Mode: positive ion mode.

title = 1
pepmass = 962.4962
217.1328[17%] C13H17N2O+
227.1021[32%]
245.1282[19%] C14H17N2O2+
268.1645[16%]
298.1776[6%]
322.1752[9%]
326.1710[53%]
327.1782[8%]
387.2395[7%]
415.2336[10%]
445.2436[6%]
471.2232[22%]
473.2404[19%]
542.3000[8%]
548.2717[100%]
549.2759[29%]
570.2916[24%]
571.2963[7%]
641.3293[10%]
717.3578[9%]
740.3989[29%]
741.4026[12%]
792.3918[78%]
793.3948[37%]
794.3947[7%]
887.4652[11%] C46H63N8O10+
888.4679[6%]
962.4957[99%] C48H68N9O12+ precursor
C48H68N9O12+; most likely C48H67N9O12 as [M+H]+. No structure assigned. Likely class: Carboxylic acids and derivatives. Estimated probability 0.85. tR 5.0 min.
Candidates for C48H67N9O12 [M+H]+, with the chance of each: CC(NC(=O)C(N)C(C)C)C(=O)N1CCCC1C(=O)NC(Cc1ccccc1)C(=O)N1CCCC1C(=O)NC(CCC(=O)O)C(=O)NC(C(=O)NC(Cc1ccccc1)C(=O)NCC(=O)O)C(C)C (in silico): 0.14; none of these: 0.86

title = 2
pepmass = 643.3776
136.0751[17%] C8H10NO+
155.0805[66%] C7H11N2O2+
178.1322[25%] C10H16N3+
183.1493[80%] C10H19N2O+
184.1505[21%]
206.1288[19%] C11H16N3O+
211.1436[100%] C11H19N2O2+
212.1024[20%] C9H14N3O3+
213.0886[14%] C10H9N6+
217.1329[34%] C13H17N2O+
226.1143[18%] C5H16N5O5+
227.1035[24%]
229.1550[28%] C11H21N2O3+
230.1151[39%]
244.1298[30%] C10H18N3O4+
245.1275[29%] C14H17N2O2+
284.1365[21%]
301.1531[33%] C17H21N2O3+
319.2117[20%]
337.2263[29%] C22H29N2O+
342.2390[89%] C17H32N3O4+
343.2398[21%]
365.2233[18%] C23H29N2O2+
371.2088[15%]
399.2041[19%] C21H27N4O4+
532.2314[24%]
609.3428[18%] C32H45N6O6+
643.3842[18%] C33H51N6O7+ precursor
Tentatively CCC(C)C(NC(=O)C1CCCN1C(=O)C(Cc1ccccc1)NC(=O)C1CCCN1C(=O)CN)C(=O)NC(CC(C)C)C(=O)O or a related isomer (C33H50N6O7, [M+H]+). Likely class: Polypeptides. Estimated probability 0.50. tR 5.0 min.
Candidates for C33H50N6O7 [M+H]+, with the chance of each: CCC(C)C(NC(=O)C(NC(=O)C1CCCN1C(=O)C(Cc1ccccc1)NC(=O)C1CCCN1C(=O)CN)C(C)CC)C(=O)O: 0.09; CCC(C)C(NC(=O)C1CCCN1C(=O)C(Cc1ccccc1)NC(=O)C1CCCN1C(=O)CN)C(=O)NC(CC(C)C)C(=O)O: 0.03; none of these: 0.88

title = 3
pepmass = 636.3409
116.0695[15%] C5H10NO2+
120.0795[17%] C8H10N+
136.0754[11%] C8H10NO+
169.1356[11%]
183.1489[23%] C10H19N2O+
211.1423[13%]
212.1037[12%] C9H14N3O3+
213.0840[14%]
213.1255[22%]
215.1395[15%] C10H19N2O3+
217.1355[12%]
226.1140[11%] C5H16N5O5+
227.1036[25%] C10H15N2O4+
229.1543[37%] C11H21N2O3+
230.1154[31%]
233.1281[100%] C13H17N2O2+
233.1660[20%] C14H21N2O+
234.1332[16%]
244.1319[14%] C15H18NO2+
245.1306[16%] C19H17+
261.1235[58%] C14H17N2O3+
279.1351[22%]
326.1703[14%] C15H24N3O5+
337.2206[12%]
365.2200[18%]
376.1880[34%]
377.1896[13%]
439.2552[10%]
C34H46N5O7+; most likely C34H45N5O7 as [M+H]+. No structure assigned. A better scan would help confirm this. Estimated probability 0.86. tR 5.0 min.

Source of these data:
Organism or sample type: Staphylococcus aureus
Instrument: impact
Time: 3.0 h
Medium: CA-MHB
Strain: TCH1516
Method: positive polarity, MS2
Title: U01 Untargeted tandem-MS-based metabolomics of multiple Staphylococcus aureus strains
